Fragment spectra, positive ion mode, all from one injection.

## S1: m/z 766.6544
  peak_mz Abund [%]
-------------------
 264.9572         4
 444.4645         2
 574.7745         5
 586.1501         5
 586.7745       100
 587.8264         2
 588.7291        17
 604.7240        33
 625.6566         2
Composition C46H88NO7+; not identified further. This scan alone may not settle the call. Some main peaks are unassigned, so the spectrum may be mixed. Eluted at 62.0 min.

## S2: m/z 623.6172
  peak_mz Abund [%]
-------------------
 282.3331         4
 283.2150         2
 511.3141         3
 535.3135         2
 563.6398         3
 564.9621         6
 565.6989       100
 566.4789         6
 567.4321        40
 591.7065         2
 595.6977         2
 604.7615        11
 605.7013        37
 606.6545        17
Likely inorganic or metal-containing ion. This scan alone may not settle the call. (p = 0.78). Eluted at 61.1 min.

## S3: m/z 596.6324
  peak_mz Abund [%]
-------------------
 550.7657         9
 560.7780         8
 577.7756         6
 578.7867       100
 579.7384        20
Tentative composition C39H82NO2+. This scan alone may not settle the call. Eluted at 61.8 min.

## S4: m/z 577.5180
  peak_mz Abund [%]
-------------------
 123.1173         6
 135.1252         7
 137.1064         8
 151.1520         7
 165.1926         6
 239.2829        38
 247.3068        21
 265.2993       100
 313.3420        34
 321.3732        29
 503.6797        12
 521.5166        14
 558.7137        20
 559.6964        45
Composition C37H69O4+; not identified further. This scan alone may not settle the call. Eluted at 61.9 min.

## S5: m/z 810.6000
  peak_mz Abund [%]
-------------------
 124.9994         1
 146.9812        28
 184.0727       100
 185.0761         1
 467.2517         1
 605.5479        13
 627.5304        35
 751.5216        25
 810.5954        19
C46H85NO8P+; most likely C46H84NO8P as [M+H]+. No structure assigned. Likely class: Glycerophospholipids. This scan alone may not settle the call. (p = 0.89). Eluted at 60.8 min.
Assigned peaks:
  m/z 184.0727 C5H15NO4P+
  m/z 605.5479 C39H73O4+
  m/z 627.5304 C41H71O4+
  m/z 751.5216 C43H76O8P+
  m/z 810.5954 C46H85NO8P+ (precursor)

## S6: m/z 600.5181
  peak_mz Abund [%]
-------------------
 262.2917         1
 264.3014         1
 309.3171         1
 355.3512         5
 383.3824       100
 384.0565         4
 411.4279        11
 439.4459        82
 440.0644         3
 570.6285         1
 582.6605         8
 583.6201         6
Composition C35H70NO6+; not identified further. This scan alone may not settle the call. Some main peaks are unassigned, so the spectrum may be mixed. Eluted at 60.8 min.

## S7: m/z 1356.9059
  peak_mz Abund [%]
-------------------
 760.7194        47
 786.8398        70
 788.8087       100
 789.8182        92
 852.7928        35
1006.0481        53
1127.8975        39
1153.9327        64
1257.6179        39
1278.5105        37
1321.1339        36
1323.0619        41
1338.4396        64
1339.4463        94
Tentative composition C68H130N3O23+. This ion alone may not settle the call. Some main peaks are unassigned, so the spectrum may be mixed. Eluted at 61.4 min.

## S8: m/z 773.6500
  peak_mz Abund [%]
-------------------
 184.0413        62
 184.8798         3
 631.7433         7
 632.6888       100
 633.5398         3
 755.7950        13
C44H90N2O6P+; most likely C44H89N2O6P as [M+H]+. No structure assigned. This scan alone may not settle the call. (p = 0.71). Eluted at 60.9 min.

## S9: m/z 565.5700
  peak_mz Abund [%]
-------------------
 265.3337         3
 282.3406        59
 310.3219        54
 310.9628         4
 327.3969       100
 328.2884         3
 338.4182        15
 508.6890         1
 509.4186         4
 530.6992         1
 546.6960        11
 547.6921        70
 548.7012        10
Composition C36H73N2O2+; not identified further. This scan alone may not settle the call. Eluted at 61.0 min.

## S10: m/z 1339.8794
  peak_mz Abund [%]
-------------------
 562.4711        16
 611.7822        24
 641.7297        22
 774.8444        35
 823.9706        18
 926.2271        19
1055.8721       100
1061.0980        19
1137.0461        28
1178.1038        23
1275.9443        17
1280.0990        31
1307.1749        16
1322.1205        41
Tentative composition C68H127N2O23+. This ion alone may not settle the call. Eluted at 61.3 min.

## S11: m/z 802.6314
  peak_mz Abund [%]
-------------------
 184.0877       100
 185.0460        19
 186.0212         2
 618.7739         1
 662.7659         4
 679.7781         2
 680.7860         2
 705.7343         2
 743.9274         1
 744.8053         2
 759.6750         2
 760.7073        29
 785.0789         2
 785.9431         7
Tentative composition C45H89NO8P+. This scan alone may not settle the call. (p = 0.64). Eluted at 61.9 min.

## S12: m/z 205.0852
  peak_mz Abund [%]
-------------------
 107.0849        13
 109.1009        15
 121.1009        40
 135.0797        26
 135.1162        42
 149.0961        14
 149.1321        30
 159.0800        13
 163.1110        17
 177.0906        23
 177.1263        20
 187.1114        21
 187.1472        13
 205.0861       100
Composition C12H13O3+; not identified further. Eluted at 61.1 min.

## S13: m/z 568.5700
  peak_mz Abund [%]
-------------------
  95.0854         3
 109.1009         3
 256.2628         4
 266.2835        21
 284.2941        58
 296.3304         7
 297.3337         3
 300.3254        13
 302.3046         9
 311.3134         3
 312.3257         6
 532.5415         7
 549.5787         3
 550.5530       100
Likely inorganic or metal-containing ion. This scan alone may not settle the call. (p = 0.67). Eluted at 60.8 min.

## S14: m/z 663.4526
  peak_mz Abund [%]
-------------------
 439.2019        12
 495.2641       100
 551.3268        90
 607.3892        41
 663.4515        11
Likely Tris(2,4-di-tert-butylphenyl)phosphate, CC(C)(C)c1ccc(OP(=O)(Oc2ccc(C(C)(C)C)cc2C(C)(C)C)Oc2ccc(C(C)(C)C)cc2C(C)(C)C)c(C(C)(C)C)c1 or a close isomer (C42H63O4P, [M+H]+). Likely class: Organic phosphoric acids and derivatives. (p = 0.75). Eluted at 61.5 min.
Chance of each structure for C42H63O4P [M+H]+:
  Tris(2,4-di-tert-butylphenyl)phosphate, CC(C)(C)c1ccc(OP(=O)(Oc2ccc(C(C)(C)C)cc2C(C)(C)C)Oc2ccc(C(C)(C)C)cc2C(C)(C)C)c(C(C)(C)C)c1 (40%)
  tris(3,5-ditert-butylphenyl) phosphate, CC(C)(C)c1cc(OP(=O)(Oc2cc(C(C)(C)C)cc(C(C)(C)C)c2)Oc2cc(C(C)(C)C)cc(C(C)(C)C)c2)cc(C(C)(C)C)c1 (4%)
  not listed (56%)
Assigned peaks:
  m/z 439.2019 C26H32O4P+
  m/z 495.2641 C30H40O4P+
  m/z 551.3268 C34H48O4P+
  m/z 607.3892 C38H56O4P+
  m/z 663.4515 C42H64O4P+ (precursor)

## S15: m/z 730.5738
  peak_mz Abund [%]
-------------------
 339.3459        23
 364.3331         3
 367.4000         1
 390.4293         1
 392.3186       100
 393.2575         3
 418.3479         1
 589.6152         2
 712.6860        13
Composition C41H81NO7P+; not identified further. Likely class: Glycerophospholipids. This scan alone may not settle the call. (p = 0.98). Eluted at 61.5 min.

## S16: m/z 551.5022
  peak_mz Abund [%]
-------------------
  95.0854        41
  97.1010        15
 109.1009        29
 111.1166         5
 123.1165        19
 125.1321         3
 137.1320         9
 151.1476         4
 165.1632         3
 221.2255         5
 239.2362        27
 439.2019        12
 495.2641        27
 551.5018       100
Composition C35H67O4+; not identified further. Likely class: Glycerolipids. (p = 1.00). Eluted at 61.7 min.
Assigned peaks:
  m/z 95.0854 C7H11+
  m/z 97.1010 C7H13+
  m/z 109.1009 C8H13+
  m/z 111.1166 C8H15+
  m/z 123.1165 C9H15+
  m/z 125.1321 C9H17+
  m/z 137.1320 C10H17+
  m/z 151.1476 C11H19+
  m/z 165.1632 C12H21+
  m/z 221.2255 C16H29+
  m/z 239.2362 C16H31O+
  m/z 551.5018 C35H67O4+ (precursor)

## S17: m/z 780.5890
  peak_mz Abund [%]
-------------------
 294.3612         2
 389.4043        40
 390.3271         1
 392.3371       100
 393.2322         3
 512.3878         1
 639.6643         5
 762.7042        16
Tentative composition C45H83NO7P+. Eluted at 61.7 min.

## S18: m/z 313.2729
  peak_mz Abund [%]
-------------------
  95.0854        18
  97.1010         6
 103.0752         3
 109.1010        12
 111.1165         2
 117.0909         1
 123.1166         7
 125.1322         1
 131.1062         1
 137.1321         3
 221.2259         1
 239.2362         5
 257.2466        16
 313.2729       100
Probably MG 16:0, C19H38O4, as [M+H-H2O]+. (p = 0.74). Eluted at 61.8 min.
Assigned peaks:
  m/z 95.0854 C7H11+
  m/z 97.1010 C7H13+
  m/z 103.0752 C5H11O2+
  m/z 109.1010 C8H13+
  m/z 111.1165 C8H15+
  m/z 117.0909 C6H13O2+
  m/z 123.1166 C9H15+
  m/z 125.1322 C9H17+
  m/z 131.1062 C7H15O2+
  m/z 137.1321 C10H17+
  m/z 221.2259 C16H29+
  m/z 239.2362 C16H31O+
  m/z 257.2466 C16H33O2+
  m/z 313.2729 C19H37O3+ (precursor)

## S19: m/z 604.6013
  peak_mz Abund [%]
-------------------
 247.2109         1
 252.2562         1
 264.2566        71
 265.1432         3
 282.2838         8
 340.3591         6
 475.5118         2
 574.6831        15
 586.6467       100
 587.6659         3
Composition C40H78NO2+; not identified further. This scan alone may not settle the call. Some main peaks are unassigned, so the spectrum may be mixed. Eluted at 62.0 min.

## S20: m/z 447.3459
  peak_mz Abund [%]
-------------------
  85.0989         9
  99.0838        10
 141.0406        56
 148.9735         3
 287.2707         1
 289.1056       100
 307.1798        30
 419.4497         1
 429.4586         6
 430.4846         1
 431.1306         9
Tentative composition C28H47O4+. This scan alone may not settle the call. Some main peaks are unassigned, so the spectrum may be mixed. Eluted at 61.3 min.

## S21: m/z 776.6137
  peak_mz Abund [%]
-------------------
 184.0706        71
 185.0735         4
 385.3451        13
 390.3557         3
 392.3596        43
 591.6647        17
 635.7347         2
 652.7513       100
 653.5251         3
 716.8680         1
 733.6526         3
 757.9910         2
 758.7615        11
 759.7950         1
Tentative composition C43H87NO8P+. This scan alone may not settle the call. Eluted at 61.9 min.

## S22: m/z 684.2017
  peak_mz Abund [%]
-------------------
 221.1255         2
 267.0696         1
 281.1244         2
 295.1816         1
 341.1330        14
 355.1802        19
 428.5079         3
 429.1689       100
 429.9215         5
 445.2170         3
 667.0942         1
Likely siloxane background ion. This scan alone may not settle the call. (p = 0.93). Eluted at 61.5 min.

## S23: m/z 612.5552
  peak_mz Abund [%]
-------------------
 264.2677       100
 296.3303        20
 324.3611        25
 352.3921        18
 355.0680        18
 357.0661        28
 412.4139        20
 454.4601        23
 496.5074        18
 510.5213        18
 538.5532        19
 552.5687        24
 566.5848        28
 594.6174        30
Tentative composition C37H74NO5+. (p = 0.87). Eluted at 61.9 min.
Assigned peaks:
  m/z 264.2677 C18H34N+
  m/z 296.3303 C20H42N+
  m/z 324.3611 C22H46N+
  m/z 352.3921 C24H50N+
  m/z 412.4139 C26H54NO2+
  m/z 454.4601 C29H60NO2+
  m/z 496.5074 C32H66NO2+
  m/z 510.5213 C33H68NO2+
  m/z 538.5532 C35H72NO2+

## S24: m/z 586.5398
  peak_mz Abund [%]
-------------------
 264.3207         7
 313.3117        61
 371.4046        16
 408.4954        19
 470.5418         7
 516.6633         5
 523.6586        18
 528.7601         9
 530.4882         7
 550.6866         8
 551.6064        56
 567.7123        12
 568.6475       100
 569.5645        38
Tentative composition C35H72NO5+. This scan alone may not settle the call. Eluted at 61.6 min.

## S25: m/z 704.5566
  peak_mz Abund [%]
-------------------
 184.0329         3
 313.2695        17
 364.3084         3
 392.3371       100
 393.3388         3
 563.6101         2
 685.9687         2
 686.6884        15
Composition C39H79NO7P+; not identified further. This scan alone may not settle the call. Eluted at 61.4 min.

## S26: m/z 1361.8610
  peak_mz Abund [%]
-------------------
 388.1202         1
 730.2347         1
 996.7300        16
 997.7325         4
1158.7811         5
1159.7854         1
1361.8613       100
C68H126N2NaO23+; most likely C68H126N2O23 as [M+Na]+. No structure assigned. (p = 0.85). Eluted at 61.5 min.
Chance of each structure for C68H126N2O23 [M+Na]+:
  Gb4Cer d18:1/24:0, CCCCCCCCCCCCCC=CC(O)C(COC1OC(CO)C(OC2OC(CO)C(OC3OC(CO)C(O)C(OC4OC(CO)C(O)C(O)C4NC(C)=O)C3O)C(O)C2O)C(O)C1O)NC(=O)CCCCCCCCCCCCCCCCCCCCCCC (12%)
  not listed (88%)
Assigned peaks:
  m/z 1158.7811 C60H113NNaO18+
  m/z 1361.8613 C68H126N2NaO23+ (precursor)

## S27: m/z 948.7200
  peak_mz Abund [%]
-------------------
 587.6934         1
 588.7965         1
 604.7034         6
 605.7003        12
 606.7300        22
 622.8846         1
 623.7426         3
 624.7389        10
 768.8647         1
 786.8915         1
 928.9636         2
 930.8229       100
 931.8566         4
Tentative composition C52H100NO13+. The selected precursor is its M+2 isotope peak. Eluted at 61.0 min.

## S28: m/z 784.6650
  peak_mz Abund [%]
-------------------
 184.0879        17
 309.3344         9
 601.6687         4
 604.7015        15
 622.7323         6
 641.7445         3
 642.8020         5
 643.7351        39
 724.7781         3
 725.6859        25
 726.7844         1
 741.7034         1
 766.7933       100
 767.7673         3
Tentative composition C46H90NO8+. This ion alone may not settle the call. Some main peaks are unassigned, so the spectrum may be mixed. Eluted at 61.9 min.

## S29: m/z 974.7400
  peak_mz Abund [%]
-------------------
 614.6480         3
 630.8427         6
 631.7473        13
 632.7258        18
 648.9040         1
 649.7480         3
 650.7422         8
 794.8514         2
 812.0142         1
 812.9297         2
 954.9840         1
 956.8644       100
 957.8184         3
Tentative composition C54H102NO13+. The selected precursor is its M+2 isotope peak. Eluted at 60.9 min.

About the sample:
Sample origin: Homo sapiens
Mass spectrometer: LTQ Orbitrap Velos
Study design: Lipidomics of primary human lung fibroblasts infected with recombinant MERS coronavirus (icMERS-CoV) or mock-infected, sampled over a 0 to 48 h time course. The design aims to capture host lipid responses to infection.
Treatment: mock infection (control)
Method: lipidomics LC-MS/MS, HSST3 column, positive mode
Material: primary lung fibroblasts
Time: 12 h
Data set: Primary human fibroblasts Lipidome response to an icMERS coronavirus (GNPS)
